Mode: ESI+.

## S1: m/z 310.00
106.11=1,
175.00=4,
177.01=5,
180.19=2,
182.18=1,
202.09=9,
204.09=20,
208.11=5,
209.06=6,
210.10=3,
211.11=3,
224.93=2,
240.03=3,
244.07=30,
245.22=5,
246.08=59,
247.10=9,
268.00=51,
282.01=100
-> Likely inorganic or metal-containing ion. A better scan would help confirm this. It comes off at 55.4 min. CE 35.

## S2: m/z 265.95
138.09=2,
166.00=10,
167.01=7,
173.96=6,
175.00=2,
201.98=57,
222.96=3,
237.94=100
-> Likely inorganic or metal-containing ion. A better scan would help confirm this. It comes off at 55.4 min. CE 35.

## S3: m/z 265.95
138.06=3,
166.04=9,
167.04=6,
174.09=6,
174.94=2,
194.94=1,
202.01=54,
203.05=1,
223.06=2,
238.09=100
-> Likely inorganic or metal-containing ion. A better scan would help confirm this. It comes off at 55.4 min. CE 35.

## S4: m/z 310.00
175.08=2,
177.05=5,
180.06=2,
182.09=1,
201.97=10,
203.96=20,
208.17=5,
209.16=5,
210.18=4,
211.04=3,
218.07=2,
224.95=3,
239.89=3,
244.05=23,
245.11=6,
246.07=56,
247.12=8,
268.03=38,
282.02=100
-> Likely inorganic or metal-containing ion. A better scan would help confirm this. It comes off at 55.4 min. CE 35.

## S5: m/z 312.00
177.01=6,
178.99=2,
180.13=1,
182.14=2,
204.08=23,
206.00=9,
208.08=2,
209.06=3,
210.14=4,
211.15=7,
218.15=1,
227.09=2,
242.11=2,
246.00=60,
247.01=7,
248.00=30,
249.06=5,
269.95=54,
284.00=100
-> Likely inorganic or metal-containing ion. A better scan would help confirm this. It comes off at 55.4 min. CE 35.

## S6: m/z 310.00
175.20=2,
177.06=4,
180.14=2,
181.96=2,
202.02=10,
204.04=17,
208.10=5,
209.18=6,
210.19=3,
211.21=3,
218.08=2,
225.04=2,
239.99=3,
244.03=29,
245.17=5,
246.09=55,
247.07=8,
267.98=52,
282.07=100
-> Likely inorganic or metal-containing ion. A better scan would help confirm this. It comes off at 55.5 min. CE 35.

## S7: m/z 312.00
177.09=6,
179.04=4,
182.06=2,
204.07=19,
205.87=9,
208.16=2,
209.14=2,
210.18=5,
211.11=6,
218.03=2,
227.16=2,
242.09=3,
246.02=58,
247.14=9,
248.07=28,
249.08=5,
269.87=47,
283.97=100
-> Likely inorganic or metal-containing ion. A better scan would help confirm this. It comes off at 55.5 min. CE 35.

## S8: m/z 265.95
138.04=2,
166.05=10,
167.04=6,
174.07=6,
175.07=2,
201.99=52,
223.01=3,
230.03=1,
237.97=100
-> Likely inorganic or metal-containing ion. It comes off at 55.5 min. CE 35.

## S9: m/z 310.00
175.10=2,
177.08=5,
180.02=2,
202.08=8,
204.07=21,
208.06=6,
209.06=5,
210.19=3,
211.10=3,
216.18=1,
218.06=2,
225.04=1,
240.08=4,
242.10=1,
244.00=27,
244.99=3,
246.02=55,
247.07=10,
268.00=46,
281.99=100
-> Likely inorganic or metal-containing ion. A better scan would help confirm this. It comes off at 55.5 min. CE 35.

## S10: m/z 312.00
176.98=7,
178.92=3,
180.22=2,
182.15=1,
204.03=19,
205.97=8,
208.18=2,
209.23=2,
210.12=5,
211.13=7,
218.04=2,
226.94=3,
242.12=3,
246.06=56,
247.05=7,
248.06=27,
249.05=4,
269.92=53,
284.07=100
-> Likely inorganic or metal-containing ion. A better scan would help confirm this. It comes off at 55.5 min. CE 35.

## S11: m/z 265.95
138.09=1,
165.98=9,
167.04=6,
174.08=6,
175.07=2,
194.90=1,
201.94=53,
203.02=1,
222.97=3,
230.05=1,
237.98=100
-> Likely inorganic or metal-containing ion. It comes off at 55.5 min. CE 35.

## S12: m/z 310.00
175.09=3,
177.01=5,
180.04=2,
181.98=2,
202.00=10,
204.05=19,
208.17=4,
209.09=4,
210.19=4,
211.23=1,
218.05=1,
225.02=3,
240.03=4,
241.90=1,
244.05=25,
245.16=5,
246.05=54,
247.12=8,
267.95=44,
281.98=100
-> Likely inorganic or metal-containing ion. A better scan would help confirm this. It comes off at 55.5 min. CE 35.

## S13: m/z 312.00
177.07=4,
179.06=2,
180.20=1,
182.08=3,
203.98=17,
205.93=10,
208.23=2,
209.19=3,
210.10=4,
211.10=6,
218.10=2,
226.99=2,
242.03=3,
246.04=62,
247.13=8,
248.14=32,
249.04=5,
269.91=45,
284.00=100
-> Likely inorganic or metal-containing ion. A better scan would help confirm this. It comes off at 55.5 min. CE 35.

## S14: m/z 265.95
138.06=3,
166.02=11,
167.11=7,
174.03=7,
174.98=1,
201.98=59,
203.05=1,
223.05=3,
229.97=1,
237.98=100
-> Likely inorganic or metal-containing ion. It comes off at 55.5 min. CE 35.

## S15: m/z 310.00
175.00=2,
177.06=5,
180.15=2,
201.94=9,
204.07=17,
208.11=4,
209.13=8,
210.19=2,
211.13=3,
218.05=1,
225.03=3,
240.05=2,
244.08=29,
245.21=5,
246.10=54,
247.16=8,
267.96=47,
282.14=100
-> Likely inorganic or metal-containing ion. A better scan would help confirm this. It comes off at 55.5 min. CE 35.

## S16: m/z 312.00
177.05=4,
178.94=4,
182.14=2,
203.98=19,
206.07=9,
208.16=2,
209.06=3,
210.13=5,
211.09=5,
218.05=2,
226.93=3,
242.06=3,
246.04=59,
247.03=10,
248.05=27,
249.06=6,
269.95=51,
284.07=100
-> Likely inorganic or metal-containing ion. A better scan would help confirm this. It comes off at 55.5 min. CE 35.

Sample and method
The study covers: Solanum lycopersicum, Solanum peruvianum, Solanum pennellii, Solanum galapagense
Instrument: LTQ-FT (Thermo Fisher Scientific)
Run details: organism: Solanum lycopersicum; cultivar: Furikoma; tissue: fruit
Study: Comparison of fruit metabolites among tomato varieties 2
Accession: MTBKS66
